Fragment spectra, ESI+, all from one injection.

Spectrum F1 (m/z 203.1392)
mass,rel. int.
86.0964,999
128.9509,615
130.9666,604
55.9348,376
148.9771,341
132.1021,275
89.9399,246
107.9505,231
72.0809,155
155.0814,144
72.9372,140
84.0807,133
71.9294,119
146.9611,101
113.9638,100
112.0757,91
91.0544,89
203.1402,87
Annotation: Best ion formula, uncertain: C9H19N2O3+. Much of the strong signal is not assigned to this ion. Retention 13 s.

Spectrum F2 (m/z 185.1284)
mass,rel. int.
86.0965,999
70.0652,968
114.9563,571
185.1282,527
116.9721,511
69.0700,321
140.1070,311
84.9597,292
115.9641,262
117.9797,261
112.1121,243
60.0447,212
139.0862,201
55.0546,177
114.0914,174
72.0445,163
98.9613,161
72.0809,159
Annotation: Best ion formula, uncertain: C9H17N2O2+. Class: Carboxylic acids and derivatives. Retention 68 s.
Structure candidates for C9H16N2O2 [M+H]+, most likely first: 0.11 3-methyl-6-(2-methylpropyl)piperazine-2,5-dione, CC(C)CC1NC(=O)C(C)NC1=O | 0.08 3-[(2S)-Butan-2-yl]-6-methylpiperazine-2,5-dione, CCC(C)C1NC(=O)C(C)NC1=O | 0.81 not listed
Peaks: 55.0546 = C4H7+ | 60.0447 = C2H6NO+ | 69.0700 = C5H9+ | 70.0652 = C4H8N+ | 72.0445 = C3H6NO+ | 72.0809 = C4H10N+ | 86.0965 = C5H12N+ | 112.1121 = C7H14N+ | 114.0914 = C6H12NO+ | 139.0862 = C7H11N2O+ | 140.1070 = C8H14NO+ | 185.1282 = precursor

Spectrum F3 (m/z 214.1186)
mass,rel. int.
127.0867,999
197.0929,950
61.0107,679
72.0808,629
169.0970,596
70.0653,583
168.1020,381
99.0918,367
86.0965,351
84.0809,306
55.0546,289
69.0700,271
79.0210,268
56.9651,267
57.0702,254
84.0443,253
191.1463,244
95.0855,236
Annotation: Composition C9H16N3O3+; not identified further. A better scan would help confirm this. Retention 112 s.
Peaks: 55.0546 = C4H7+ | 57.0702 = C4H9+ | 69.0700 = C5H9+ | 70.0653 = C4H8N+ | 72.0808 = C4H10N+ | 84.0443 = C4H6NO+ | 84.0809 = C5H10N+ | 86.0965 = C5H12N+ | 95.0855 = C7H11+ | 99.0918 = C5H11N2+ | 127.0867 = C6H11N2O+ | 169.0970 = C8H13N2O2+ | 197.0929 = C9H13N2O3+

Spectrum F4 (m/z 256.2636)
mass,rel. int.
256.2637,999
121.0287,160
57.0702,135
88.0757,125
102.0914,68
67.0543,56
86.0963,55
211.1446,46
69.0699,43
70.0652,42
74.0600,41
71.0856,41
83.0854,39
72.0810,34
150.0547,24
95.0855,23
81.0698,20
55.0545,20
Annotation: Composition C16H34NO+; not identified further. Retention 133 s.
Peaks: 55.0545 = C4H7+ | 57.0702 = C4H9+ | 67.0543 = C5H7+ | 69.0699 = C5H9+ | 70.0652 = C4H8N+ | 71.0856 = C5H11+ | 72.0810 = C4H10N+ | 74.0600 = C3H8NO+ | 81.0698 = C6H9+ | 83.0854 = C6H11+ | 86.0963 = C5H12N+ | 88.0757 = C4H10NO+ | 95.0855 = C7H11+ | 102.0914 = C5H12NO+ | 256.2637 = precursor

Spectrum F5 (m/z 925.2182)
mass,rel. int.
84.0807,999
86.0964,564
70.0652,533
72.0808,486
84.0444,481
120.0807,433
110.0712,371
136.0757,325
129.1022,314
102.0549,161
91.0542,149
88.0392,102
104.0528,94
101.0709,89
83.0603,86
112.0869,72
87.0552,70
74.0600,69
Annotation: Low-mass fragments fit 136.0757 C8H10NO+, 129.1022 C6H13N2O+, 120.0807 C8H10N+, 112.0869 C5H10N3+, 110.0712 C5H8N3+, 102.0549 C4H8NO2+, 101.0709 C4H9N2O+, 91.0542 C7H7+, 88.0392 C3H6NO2+, 87.0552 C3H7N2O+, 86.0964 C5H12N+, 84.0807 C5H10N+, 84.0444 C4H6NO+, 83.0603 C4H7N2+, 74.0600 C3H8NO+, 72.0808 C4H10N+, 70.0652 C4H8N+. Possible markers: 136.0757 (tyrosine immonium), 120.0807 (phenylalanine immonium), 110.0712 (histidine immonium). Retention 149 s.

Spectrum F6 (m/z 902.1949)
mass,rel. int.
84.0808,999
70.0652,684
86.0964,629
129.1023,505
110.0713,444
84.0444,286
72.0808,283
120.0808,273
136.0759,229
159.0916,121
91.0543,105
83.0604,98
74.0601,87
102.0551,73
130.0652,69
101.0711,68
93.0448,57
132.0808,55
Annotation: Low-mass fragments fit 159.0916 C10H11N2+, 136.0759 C8H10NO+, 132.0808 C9H10N+, 130.0652 C9H8N+, 129.1023 C6H13N2O+, 120.0808 C8H10N+, 110.0713 C5H8N3+, 102.0551 C4H8NO2+, 101.0711 C4H9N2O+, 93.0448 C5H5N2+, 91.0543 C7H7+, 86.0964 C5H12N+, 84.0808 C5H10N+, 84.0444 C4H6NO+, 83.0604 C4H7N2+, 74.0601 C3H8NO+, 72.0808 C4H10N+, 70.0652 C4H8N+. Possible markers: 136.0759 (tyrosine immonium), 120.0808 (phenylalanine immonium), 110.0713 (histidine immonium). Retention 150 s.

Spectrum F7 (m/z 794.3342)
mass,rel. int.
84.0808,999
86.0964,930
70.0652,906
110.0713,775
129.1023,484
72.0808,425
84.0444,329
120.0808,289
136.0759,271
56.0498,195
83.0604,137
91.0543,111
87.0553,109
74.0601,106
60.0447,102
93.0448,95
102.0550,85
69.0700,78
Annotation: Low-mass fragments fit 136.0759 C8H10NO+, 129.1023 C6H13N2O+, 120.0808 C8H10N+, 110.0713 C5H8N3+, 102.0550 C4H8NO2+, 93.0448 C5H5N2+, 91.0543 C7H7+, 87.0553 C3H7N2O+, 86.0964 C5H12N+, 84.0808 C5H10N+, 84.0444 C4H6NO+, 83.0604 C4H7N2+, 74.0601 C3H8NO+, 72.0808 C4H10N+, 70.0652 C4H8N+, 69.0700 C5H9+, 60.0447 C2H6NO+, 56.0498 C3H6N+. Possible markers: 136.0759 (tyrosine immonium), 120.0808 (phenylalanine immonium), 110.0713 (histidine immonium). Retention 153 s.

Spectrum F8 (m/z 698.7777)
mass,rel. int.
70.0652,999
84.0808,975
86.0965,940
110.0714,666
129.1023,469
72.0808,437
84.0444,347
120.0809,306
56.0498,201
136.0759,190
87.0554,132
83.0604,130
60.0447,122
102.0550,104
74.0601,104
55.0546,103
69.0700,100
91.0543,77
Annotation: Low-mass fragments fit 136.0759 C8H10NO+, 129.1023 C6H13N2O+, 120.0809 C8H10N+, 110.0714 C5H8N3+, 102.0550 C4H8NO2+, 91.0543 C7H7+, 87.0554 C3H7N2O+, 86.0965 C5H12N+, 84.0808 C5H10N+, 84.0444 C4H6NO+, 83.0604 C4H7N2+, 74.0601 C3H8NO+, 72.0808 C4H10N+, 70.0652 C4H8N+, 69.0700 C5H9+, 60.0447 C2H6NO+, 56.0498 C3H6N+, 55.0546 C4H7+. Possible markers: 136.0759 (tyrosine immonium), 120.0809 (phenylalanine immonium), 110.0714 (histidine immonium). Retention 153 s.

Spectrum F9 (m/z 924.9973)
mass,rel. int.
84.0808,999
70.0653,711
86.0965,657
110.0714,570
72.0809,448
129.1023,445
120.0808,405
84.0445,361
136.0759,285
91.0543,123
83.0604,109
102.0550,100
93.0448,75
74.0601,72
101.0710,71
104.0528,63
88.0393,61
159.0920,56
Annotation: Low-mass fragments fit 159.0920 C10H11N2+, 136.0759 C8H10NO+, 129.1023 C6H13N2O+, 120.0808 C8H10N+, 110.0714 C5H8N3+, 102.0550 C4H8NO2+, 101.0710 C4H9N2O+, 93.0448 C5H5N2+, 91.0543 C7H7+, 88.0393 C3H6NO2+, 86.0965 C5H12N+, 84.0808 C5H10N+, 84.0445 C4H6NO+, 83.0604 C4H7N2+, 74.0601 C3H8NO+, 72.0809 C4H10N+, 70.0653 C4H8N+. Possible markers: 136.0759 (tyrosine immonium), 120.0808 (phenylalanine immonium), 110.0714 (histidine immonium). Retention 154 s.

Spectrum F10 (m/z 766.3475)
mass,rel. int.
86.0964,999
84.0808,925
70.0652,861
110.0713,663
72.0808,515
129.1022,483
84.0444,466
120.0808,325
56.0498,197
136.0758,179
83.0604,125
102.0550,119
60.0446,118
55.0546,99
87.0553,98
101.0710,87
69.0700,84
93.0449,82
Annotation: Low-mass fragments fit 136.0758 C8H10NO+, 129.1022 C6H13N2O+, 120.0808 C8H10N+, 110.0713 C5H8N3+, 102.0550 C4H8NO2+, 101.0710 C4H9N2O+, 93.0449 C5H5N2+, 87.0553 C3H7N2O+, 86.0964 C5H12N+, 84.0808 C5H10N+, 84.0444 C4H6NO+, 83.0604 C4H7N2+, 72.0808 C4H10N+, 70.0652 C4H8N+, 69.0700 C5H9+, 60.0446 C2H6NO+, 56.0498 C3H6N+, 55.0546 C4H7+. Possible markers: 136.0758 (tyrosine immonium), 120.0808 (phenylalanine immonium), 110.0713 (histidine immonium). Retention 157 s.

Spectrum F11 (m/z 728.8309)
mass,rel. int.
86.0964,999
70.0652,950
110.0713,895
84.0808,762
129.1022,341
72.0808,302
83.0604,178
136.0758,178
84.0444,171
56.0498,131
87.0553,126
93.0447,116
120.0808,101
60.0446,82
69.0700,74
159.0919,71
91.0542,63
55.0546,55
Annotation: Low-mass fragments fit 159.0919 C10H11N2+, 136.0758 C8H10NO+, 129.1022 C6H13N2O+, 120.0808 C8H10N+, 110.0713 C5H8N3+, 93.0447 C5H5N2+, 91.0542 C7H7+, 87.0553 C3H7N2O+, 86.0964 C5H12N+, 84.0808 C5H10N+, 84.0444 C4H6NO+, 83.0604 C4H7N2+, 72.0808 C4H10N+, 70.0652 C4H8N+, 69.0700 C5H9+, 60.0446 C2H6NO+, 56.0498 C3H6N+, 55.0546 C4H7+. Possible markers: 136.0758 (tyrosine immonium), 110.0713 (histidine immonium), 86.0964 (leucine or isoleucine immonium). Retention 157 s.

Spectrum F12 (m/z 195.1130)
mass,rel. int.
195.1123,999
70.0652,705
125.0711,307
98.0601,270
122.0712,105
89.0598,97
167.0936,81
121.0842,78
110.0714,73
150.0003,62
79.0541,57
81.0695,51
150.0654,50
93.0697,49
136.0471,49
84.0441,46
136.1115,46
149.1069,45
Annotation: C10H15N2O2+; most likely C10H14N2O2 as [M+H]+. No structure assigned. Retention 158 s.
Structure candidates for C10H14N2O2 [M+H]+, most likely first: 0.45 O=C1C2CCCN2C(=O)C2CCCN12 | 0.06 C=CCC1NC(=O)C2CCCN2C1=O | 0.04 3,6-bis(prop-2-enyl)piperazine-2,5-dione, C=CCC1NC(=O)C(CC=C)NC1=O | 0.45 not listed
Peaks: 70.0652 = C4H8N+ | 79.0541 = C6H7+ | 81.0695 = C6H9+ | 84.0441 = C4H6NO+ | 93.0697 = C7H9+ | 98.0601 = C5H8NO+ | 125.0711 = C6H9N2O+ | 136.1115 = C9H14N+ | 149.1069 = C9H13N2+ | 167.0936 = C9H13NO2+• | 195.1123 = precursor

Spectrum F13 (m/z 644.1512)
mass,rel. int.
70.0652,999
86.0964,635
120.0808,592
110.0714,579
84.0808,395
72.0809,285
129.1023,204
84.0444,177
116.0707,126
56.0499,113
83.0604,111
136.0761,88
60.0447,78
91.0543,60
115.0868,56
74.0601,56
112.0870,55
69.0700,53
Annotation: Low-mass fragments fit 136.0761 C8H10NO+, 129.1023 C6H13N2O+, 120.0808 C8H10N+, 116.0707 C5H10NO2+, 115.0868 C5H11N2O+, 112.0870 C5H10N3+, 110.0714 C5H8N3+, 91.0543 C7H7+, 86.0964 C5H12N+, 84.0808 C5H10N+, 84.0444 C4H6NO+, 83.0604 C4H7N2+, 74.0601 C3H8NO+, 72.0809 C4H10N+, 70.0652 C4H8N+, 69.0700 C5H9+, 60.0447 C2H6NO+, 56.0499 C3H6N+. Possible markers: 120.0808 (phenylalanine immonium), 110.0714 (histidine immonium), 86.0964 (leucine or isoleucine immonium). Retention 161 s.

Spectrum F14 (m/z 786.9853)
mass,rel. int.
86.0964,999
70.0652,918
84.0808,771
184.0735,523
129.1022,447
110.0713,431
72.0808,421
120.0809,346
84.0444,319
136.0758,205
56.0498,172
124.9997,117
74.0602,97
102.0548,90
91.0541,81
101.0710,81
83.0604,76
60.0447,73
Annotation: Low-mass fragments fit 136.0758 C8H10NO+, 129.1022 C6H13N2O+, 120.0809 C8H10N+, 110.0713 C5H8N3+, 102.0548 C4H8NO2+, 101.0710 C4H9N2O+, 91.0541 C7H7+, 86.0964 C5H12N+, 84.0808 C5H10N+, 84.0444 C4H6NO+, 83.0604 C4H7N2+, 74.0602 C3H8NO+, 72.0808 C4H10N+, 70.0652 C4H8N+, 60.0447 C2H6NO+, 56.0498 C3H6N+. Possible markers: 136.0758 (tyrosine immonium), 120.0809 (phenylalanine immonium), 110.0713 (histidine immonium). Retention 165 s.

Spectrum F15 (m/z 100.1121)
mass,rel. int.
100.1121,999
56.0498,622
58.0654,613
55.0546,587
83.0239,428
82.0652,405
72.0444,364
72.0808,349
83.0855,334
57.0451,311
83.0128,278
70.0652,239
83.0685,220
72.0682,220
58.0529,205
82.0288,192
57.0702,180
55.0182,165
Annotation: C6H14N+; most likely C6H13N as [M+H]+. No structure assigned. Retention 323 s.

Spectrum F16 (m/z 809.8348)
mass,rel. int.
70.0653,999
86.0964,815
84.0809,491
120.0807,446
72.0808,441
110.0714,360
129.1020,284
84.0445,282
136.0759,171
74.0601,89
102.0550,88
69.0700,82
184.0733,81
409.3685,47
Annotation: Low-mass fragments fit 136.0759 C8H10NO+, 129.1020 C6H13N2O+, 120.0807 C8H10N+, 110.0714 C5H8N3+, 102.0550 C4H8NO2+, 86.0964 C5H12N+, 84.0809 C5H10N+, 84.0445 C4H6NO+, 74.0601 C3H8NO+, 72.0808 C4H10N+, 70.0653 C4H8N+, 69.0700 C5H9+. Possible markers: 136.0759 (tyrosine immonium), 120.0807 (phenylalanine immonium), 110.0714 (histidine immonium). Retention 351 s.

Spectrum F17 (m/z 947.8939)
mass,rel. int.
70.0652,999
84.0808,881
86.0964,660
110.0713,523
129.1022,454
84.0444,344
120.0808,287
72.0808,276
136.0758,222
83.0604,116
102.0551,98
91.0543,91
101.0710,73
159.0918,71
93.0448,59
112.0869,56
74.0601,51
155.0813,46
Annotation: Low-mass fragments fit 159.0918 C10H11N2+, 136.0758 C8H10NO+, 129.1022 C6H13N2O+, 120.0808 C8H10N+, 112.0869 C5H10N3+, 110.0713 C5H8N3+, 102.0551 C4H8NO2+, 101.0710 C4H9N2O+, 93.0448 C5H5N2+, 91.0543 C7H7+, 86.0964 C5H12N+, 84.0808 C5H10N+, 84.0444 C4H6NO+, 83.0604 C4H7N2+, 74.0601 C3H8NO+, 72.0808 C4H10N+, 70.0652 C4H8N+. Possible markers: 136.0758 (tyrosine immonium), 120.0808 (phenylalanine immonium), 110.0713 (histidine immonium). Retention 364 s.

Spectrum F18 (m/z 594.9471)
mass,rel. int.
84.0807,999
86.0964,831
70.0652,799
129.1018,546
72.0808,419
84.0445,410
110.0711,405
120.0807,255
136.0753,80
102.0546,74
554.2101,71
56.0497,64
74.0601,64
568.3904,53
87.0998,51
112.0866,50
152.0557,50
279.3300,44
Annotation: Low-mass fragments fit 136.0753 C8H10NO+, 129.1018 C6H13N2O+, 120.0807 C8H10N+, 110.0711 C5H8N3+, 102.0546 C4H8NO2+, 86.0964 C5H12N+, 84.0807 C5H10N+, 84.0445 C4H6NO+, 74.0601 C3H8NO+, 72.0808 C4H10N+, 70.0652 C4H8N+, 56.0497 C3H6N+. Possible markers: 120.0807 (phenylalanine immonium), 110.0711 (histidine immonium), 86.0964 (leucine or isoleucine immonium). Retention 366 s.

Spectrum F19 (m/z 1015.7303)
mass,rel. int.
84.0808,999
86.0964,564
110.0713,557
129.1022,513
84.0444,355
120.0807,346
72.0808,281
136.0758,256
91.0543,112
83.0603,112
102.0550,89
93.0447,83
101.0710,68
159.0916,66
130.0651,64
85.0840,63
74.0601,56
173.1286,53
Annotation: Low-mass fragments fit 173.1286 C8H17N2O2+, 159.0916 C10H11N2+, 136.0758 C8H10NO+, 130.0651 C9H8N+, 129.1022 C6H13N2O+, 120.0807 C8H10N+, 110.0713 C5H8N3+, 102.0550 C4H8NO2+, 101.0710 C4H9N2O+, 93.0447 C5H5N2+, 91.0543 C7H7+, 86.0964 C5H12N+, 84.0808 C5H10N+, 84.0444 C4H6NO+, 83.0603 C4H7N2+, 74.0601 C3H8NO+, 72.0808 C4H10N+. Possible markers: 136.0758 (tyrosine immonium), 120.0807 (phenylalanine immonium), 110.0713 (histidine immonium). Retention 368 s.

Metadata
MS platform: Q Exactive
Method: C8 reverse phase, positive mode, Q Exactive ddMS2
Run type: blank
Data set: Mice GIMap Small-Intestine Positive
Accession: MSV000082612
